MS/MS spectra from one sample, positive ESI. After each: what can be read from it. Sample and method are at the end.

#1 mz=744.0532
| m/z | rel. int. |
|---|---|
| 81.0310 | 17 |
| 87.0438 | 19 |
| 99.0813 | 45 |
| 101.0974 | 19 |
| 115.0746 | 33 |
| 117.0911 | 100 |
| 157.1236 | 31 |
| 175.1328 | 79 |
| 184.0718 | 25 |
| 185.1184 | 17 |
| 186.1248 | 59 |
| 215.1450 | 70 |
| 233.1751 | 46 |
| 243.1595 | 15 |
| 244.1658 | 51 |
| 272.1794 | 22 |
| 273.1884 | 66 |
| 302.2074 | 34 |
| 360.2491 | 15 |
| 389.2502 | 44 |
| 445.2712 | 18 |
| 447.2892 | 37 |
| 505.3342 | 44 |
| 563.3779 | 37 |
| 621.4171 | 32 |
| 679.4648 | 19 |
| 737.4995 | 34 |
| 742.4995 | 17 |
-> Small ions: 117.0911 C6H13O2+, 87.0438 C4H7O2+. No confident formula. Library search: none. Eluted at 8.4 min.

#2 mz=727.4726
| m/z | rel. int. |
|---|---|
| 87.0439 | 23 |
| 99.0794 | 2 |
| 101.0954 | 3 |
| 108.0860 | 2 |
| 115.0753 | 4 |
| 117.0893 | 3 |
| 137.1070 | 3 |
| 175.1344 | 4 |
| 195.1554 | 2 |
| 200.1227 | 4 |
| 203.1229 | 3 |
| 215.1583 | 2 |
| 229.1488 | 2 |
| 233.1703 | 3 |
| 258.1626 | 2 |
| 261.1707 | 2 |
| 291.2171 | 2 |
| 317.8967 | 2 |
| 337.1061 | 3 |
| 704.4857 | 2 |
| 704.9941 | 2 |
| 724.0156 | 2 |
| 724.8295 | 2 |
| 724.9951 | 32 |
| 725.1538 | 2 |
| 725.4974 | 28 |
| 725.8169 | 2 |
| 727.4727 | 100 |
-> Small ions: 137.1070 C8H13N2+, 115.0753 C6H11O2+, 87.0439 C4H7O2+. No confident formula. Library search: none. Eluted at 8.6 min.

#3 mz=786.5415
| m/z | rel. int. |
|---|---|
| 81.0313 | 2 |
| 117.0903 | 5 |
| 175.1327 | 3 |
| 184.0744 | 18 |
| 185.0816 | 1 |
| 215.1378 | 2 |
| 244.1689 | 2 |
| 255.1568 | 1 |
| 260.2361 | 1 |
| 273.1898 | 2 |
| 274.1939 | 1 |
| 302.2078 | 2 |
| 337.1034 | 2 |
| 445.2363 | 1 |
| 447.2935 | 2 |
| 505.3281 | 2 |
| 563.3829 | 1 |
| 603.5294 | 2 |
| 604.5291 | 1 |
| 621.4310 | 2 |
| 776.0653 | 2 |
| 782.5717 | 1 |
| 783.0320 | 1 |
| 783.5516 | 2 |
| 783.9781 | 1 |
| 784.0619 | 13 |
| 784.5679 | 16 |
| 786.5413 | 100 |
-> Tentative composition C46H77NO7P+. A better scan would help confirm this. Eluted at 8.5 min.

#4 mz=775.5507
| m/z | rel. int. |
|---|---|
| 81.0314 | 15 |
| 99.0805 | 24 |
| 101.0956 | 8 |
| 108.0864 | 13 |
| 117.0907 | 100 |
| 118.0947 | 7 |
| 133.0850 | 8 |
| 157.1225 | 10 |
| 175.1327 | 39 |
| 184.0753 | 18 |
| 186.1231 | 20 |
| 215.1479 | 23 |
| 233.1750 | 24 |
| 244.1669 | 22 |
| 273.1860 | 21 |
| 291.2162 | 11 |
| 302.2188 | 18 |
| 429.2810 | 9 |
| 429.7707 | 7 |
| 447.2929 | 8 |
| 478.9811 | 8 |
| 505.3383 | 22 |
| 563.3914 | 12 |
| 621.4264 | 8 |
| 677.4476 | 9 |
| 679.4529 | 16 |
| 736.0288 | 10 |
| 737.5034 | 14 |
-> Small ions: 157.1225 C9H17O2+, 99.0805 C6H11O+. No confident formula. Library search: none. Eluted at 8.5 min.

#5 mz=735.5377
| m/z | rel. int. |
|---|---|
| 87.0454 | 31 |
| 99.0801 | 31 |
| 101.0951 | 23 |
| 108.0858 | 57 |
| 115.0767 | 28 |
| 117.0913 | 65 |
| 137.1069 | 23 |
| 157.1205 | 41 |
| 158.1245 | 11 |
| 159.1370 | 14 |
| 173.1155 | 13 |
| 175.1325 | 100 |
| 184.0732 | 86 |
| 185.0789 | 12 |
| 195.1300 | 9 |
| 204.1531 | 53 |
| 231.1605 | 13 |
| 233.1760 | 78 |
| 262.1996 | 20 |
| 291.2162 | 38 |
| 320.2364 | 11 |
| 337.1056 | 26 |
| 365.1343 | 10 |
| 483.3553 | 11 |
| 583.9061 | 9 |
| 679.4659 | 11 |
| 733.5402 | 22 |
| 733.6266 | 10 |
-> Small ions: 137.1069 C8H13N2+, 117.0913 C6H13O2+. No confident formula. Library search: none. Eluted at 8.4 min.

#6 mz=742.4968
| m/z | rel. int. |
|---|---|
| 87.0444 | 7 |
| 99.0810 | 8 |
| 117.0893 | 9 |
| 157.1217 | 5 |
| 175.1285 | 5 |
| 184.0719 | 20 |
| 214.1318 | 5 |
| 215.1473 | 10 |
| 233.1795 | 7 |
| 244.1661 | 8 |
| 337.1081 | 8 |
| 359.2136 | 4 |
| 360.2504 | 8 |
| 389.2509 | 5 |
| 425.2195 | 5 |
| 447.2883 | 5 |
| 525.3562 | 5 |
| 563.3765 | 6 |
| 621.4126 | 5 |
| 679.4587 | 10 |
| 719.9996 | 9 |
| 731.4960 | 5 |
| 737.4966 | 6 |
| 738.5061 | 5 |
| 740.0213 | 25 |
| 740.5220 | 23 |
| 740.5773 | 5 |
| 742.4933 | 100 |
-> Small ions: 99.0810 C6H11O+, 87.0444 C4H7O2+. No confident formula. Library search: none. Eluted at 8.5 min.

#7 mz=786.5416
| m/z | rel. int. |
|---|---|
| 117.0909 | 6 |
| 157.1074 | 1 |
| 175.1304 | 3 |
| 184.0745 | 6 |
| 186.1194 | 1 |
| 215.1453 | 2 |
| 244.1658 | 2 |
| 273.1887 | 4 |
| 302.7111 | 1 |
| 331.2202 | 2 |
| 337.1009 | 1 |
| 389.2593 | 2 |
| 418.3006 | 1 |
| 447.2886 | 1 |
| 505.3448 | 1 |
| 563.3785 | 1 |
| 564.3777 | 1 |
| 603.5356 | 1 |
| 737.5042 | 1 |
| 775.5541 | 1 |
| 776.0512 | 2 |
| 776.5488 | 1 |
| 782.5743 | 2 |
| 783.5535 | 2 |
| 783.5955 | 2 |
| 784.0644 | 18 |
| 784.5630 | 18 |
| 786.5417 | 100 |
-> Tentative composition C46H77NO7P+. A better scan would help confirm this. Eluted at 8.5 min.

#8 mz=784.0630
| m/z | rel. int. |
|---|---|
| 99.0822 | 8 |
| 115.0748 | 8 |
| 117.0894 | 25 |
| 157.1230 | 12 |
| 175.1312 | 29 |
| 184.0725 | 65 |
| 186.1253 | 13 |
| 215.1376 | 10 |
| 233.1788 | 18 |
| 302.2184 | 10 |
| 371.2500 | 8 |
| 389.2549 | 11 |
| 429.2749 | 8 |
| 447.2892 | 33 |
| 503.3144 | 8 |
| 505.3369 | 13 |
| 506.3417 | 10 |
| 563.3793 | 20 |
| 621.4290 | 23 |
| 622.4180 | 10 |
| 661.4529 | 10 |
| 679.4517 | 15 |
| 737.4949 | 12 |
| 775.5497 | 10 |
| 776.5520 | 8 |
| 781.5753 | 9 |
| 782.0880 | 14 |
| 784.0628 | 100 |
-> Small ions: 157.1230 C9H17O2+. No confident formula. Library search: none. Eluted at 8.5 min.

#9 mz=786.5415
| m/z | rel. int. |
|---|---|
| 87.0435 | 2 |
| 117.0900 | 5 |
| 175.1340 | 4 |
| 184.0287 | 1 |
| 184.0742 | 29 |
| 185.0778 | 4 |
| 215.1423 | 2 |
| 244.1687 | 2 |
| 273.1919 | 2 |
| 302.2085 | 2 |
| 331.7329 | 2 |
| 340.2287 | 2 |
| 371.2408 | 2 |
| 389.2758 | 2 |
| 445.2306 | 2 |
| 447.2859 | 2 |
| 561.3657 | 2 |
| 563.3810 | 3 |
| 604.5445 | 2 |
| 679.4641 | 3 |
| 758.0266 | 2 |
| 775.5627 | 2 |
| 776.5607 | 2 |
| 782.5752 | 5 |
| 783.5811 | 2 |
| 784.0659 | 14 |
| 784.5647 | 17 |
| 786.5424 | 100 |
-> Tentative composition C46H77NO7P+. A better scan would help confirm this. Eluted at 8.5 min.

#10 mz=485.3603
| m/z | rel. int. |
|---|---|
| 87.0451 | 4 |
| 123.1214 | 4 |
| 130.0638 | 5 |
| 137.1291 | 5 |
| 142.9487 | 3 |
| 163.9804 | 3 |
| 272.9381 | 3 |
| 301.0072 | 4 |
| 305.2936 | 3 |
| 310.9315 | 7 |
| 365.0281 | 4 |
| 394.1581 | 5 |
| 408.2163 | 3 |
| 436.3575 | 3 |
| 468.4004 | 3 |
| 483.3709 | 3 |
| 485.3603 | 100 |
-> Tentative composition C29H50NaO4+. Another ion of the same compound would help confirm this. Eluted at 8.5 min.

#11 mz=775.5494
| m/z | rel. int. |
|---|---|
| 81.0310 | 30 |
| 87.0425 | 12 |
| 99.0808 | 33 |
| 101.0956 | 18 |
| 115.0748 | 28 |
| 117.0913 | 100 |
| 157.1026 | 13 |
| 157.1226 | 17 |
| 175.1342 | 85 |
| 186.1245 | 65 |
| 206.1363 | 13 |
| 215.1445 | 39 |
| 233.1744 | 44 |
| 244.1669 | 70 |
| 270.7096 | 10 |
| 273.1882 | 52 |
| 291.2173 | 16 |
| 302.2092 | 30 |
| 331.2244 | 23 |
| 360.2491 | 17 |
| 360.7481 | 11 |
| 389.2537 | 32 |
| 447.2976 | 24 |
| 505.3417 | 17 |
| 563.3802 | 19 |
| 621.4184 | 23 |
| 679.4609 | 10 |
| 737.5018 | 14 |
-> Small ions: 157.1226 C9H17O2+, 117.0913 C6H13O2+, 99.0808 C6H11O+. No confident formula. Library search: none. Eluted at 8.5 min.

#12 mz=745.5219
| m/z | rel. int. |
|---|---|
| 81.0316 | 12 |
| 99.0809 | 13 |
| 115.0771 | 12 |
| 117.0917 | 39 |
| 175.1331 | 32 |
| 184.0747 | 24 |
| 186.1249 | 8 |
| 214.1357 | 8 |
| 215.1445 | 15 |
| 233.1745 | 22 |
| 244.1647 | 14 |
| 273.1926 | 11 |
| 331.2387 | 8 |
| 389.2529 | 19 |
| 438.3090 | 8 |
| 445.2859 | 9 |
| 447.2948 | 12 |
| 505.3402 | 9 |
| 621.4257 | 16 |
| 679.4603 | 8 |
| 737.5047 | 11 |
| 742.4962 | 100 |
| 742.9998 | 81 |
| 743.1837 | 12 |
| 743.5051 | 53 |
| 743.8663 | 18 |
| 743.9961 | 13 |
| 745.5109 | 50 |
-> Small ions: 117.0917 C6H13O2+, 99.0809 C6H11O+. No confident formula. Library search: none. Eluted at 8.5 min.

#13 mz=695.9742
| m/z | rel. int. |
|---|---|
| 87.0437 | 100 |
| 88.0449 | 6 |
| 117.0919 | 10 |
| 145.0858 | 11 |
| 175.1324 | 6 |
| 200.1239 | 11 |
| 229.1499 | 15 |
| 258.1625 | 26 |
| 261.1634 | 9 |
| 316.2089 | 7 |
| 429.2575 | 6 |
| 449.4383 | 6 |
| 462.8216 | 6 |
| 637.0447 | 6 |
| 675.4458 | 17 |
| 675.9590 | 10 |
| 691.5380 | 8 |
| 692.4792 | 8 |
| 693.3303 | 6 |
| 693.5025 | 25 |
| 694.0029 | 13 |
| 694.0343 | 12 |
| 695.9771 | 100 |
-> Small ions: 145.0858 C7H13O3+, 87.0437 C4H7O2+. No confident formula. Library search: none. Eluted at 8.4 min.

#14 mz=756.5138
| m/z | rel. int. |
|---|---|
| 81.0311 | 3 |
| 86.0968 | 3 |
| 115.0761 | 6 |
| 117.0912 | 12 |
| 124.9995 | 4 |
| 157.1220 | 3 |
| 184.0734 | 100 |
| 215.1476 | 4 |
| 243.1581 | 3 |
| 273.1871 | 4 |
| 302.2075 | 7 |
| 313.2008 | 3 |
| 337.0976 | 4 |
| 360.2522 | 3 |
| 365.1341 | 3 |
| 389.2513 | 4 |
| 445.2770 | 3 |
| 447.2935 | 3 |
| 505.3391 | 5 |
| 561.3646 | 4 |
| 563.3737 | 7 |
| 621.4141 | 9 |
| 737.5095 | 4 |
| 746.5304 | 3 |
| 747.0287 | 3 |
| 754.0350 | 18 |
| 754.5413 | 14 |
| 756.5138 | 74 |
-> A weak lead: PS 35:2, C41H76NO10P, [M+H-H2O]+. A better scan would help confirm this. Estimated probability 0.67. Eluted at 8.5 min.
Peak formulas, by exact mass: 115.0761 C6H11O2+; 117.0912 C6H13O2+; 184.0734 C5H15NO4P+; 337.0976 C20H18O3P+; 756.5138 precursor

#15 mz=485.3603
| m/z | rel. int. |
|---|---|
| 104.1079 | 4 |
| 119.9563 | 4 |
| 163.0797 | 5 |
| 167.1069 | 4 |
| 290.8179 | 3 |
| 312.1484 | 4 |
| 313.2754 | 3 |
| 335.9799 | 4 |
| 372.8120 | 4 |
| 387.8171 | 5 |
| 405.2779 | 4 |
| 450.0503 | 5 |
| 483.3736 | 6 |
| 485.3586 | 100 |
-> Tentative composition C29H50NaO4+. Another ion of the same compound would help confirm this. Eluted at 8.5 min.

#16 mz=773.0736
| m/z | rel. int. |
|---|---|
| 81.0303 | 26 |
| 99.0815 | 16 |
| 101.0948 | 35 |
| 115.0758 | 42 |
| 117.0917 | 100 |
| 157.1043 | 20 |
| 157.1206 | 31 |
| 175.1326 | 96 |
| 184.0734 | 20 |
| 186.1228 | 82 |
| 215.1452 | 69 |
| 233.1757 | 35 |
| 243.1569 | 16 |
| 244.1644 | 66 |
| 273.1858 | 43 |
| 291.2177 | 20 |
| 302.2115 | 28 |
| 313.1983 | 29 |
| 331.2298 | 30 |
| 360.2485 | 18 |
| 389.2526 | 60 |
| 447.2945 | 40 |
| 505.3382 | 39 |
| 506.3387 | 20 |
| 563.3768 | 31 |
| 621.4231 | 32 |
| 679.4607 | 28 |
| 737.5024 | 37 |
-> Small ions: 117.0917 C6H13O2+, 115.0758 C6H11O2+. No confident formula. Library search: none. Eluted at 8.6 min.

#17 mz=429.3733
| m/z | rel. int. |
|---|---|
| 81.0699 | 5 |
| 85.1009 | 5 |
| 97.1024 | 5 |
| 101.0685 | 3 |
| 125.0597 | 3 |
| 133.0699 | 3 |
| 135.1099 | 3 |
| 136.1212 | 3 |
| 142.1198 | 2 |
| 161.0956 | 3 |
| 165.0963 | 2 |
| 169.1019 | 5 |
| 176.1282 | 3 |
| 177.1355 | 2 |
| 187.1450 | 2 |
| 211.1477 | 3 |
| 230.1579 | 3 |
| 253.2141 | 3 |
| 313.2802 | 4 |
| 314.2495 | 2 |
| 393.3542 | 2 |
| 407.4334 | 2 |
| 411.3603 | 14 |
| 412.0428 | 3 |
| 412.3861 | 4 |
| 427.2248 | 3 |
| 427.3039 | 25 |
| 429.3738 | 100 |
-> Tentative composition C29H49O2+. Eluted at 8.5 min.

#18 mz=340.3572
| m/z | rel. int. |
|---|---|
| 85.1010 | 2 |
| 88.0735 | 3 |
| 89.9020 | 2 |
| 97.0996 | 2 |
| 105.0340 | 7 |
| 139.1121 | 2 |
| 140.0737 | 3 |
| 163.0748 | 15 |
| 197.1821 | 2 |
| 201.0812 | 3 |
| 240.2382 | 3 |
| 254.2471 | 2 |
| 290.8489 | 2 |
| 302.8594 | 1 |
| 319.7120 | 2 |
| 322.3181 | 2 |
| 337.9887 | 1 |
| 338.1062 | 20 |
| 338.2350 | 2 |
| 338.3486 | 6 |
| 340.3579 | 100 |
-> Ion formula C22H46NO+; adduct and structure open. A better scan would help confirm this. Eluted at 8.6 min.

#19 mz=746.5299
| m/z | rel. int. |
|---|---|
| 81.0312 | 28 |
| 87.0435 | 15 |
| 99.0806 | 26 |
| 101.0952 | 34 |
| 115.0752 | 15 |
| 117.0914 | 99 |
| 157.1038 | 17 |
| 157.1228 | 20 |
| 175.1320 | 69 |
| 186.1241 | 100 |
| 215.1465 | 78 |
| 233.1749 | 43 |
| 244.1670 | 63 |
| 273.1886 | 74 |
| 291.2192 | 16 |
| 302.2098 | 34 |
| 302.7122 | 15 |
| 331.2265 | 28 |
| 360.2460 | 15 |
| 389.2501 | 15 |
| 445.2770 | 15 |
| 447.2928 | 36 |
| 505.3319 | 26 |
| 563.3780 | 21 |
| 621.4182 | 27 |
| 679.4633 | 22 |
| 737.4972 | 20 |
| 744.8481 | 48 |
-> Small ions: 157.1228 C9H17O2+, 117.0914 C6H13O2+, 99.0806 C6H11O+, 87.0435 C4H7O2+. No confident formula. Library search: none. Eluted at 8.4 min.

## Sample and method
Source: Homo sapiens
Instrument: maXis
Study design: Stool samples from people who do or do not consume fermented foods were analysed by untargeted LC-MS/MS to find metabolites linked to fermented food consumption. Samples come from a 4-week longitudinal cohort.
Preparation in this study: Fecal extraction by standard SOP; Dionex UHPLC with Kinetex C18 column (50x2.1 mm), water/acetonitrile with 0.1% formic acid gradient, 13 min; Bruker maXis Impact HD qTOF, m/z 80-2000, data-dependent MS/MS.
Material: feces
Project: Danone fermentation study
MassIVE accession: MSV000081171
